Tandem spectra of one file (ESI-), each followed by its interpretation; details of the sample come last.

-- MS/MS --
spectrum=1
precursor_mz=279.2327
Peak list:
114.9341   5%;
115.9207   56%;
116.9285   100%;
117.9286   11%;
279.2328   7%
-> Best ion formula, uncertain: C18H31O2-. May be an in-source fragment. Some main peaks are unassigned, so the spectrum may be mixed.

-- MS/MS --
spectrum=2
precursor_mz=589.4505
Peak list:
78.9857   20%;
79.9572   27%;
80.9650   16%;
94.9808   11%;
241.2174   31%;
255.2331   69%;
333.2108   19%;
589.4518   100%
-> Formula candidates: C33H65O6S- (100% of fragment height).

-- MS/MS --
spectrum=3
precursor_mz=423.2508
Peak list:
78.9590   18% <O3P->;
152.9959   86% <C3H6O5P->;
423.2517   100% <precursor>
-> A weak lead: LPA 17:0, C20H41O7P, [M-H]-.

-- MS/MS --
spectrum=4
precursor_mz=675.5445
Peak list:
78.9589   100% <O3P->;
140.0120   17% <C2H7NO4P->;
675.5451   47% <precursor>
-> Likely the lipid PE-Cer 35:0;O2 (C37H77N2O6P, [M-H]-).

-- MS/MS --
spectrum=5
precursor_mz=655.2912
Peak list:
437.1393   4% <C28H21O5->;
455.1502   91% <C28H23O6->;
473.1602   5% <C28H25O7->;
517.1503   15% <C29H25O9->;
586.2211   100% <C34H34O9-•>;
655.2894   34% <precursor>
-> Best ion formula, uncertain: C39H43O9-.

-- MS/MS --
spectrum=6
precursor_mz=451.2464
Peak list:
195.0065   5% <C5H8O6P->;
255.2332   100% <C16H31O2->;
451.2466   68% <precursor>
-> Likely formula C21H41O8P ([M-H]-, ion C21H40O8P-).

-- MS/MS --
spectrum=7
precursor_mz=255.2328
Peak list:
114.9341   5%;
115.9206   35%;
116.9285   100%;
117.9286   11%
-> Best ion formula, uncertain: C16H31O2-. May be an in-source fragment. Some main peaks are unassigned, so the spectrum may be mixed.

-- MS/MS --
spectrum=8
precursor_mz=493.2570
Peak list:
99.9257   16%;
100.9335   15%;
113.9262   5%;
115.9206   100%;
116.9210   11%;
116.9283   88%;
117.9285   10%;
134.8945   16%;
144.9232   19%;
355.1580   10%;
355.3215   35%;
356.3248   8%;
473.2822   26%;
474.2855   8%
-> The ion is C23H42O9P-. A better scan would help confirm this. Some main peaks are unassigned, so the spectrum may be mixed.
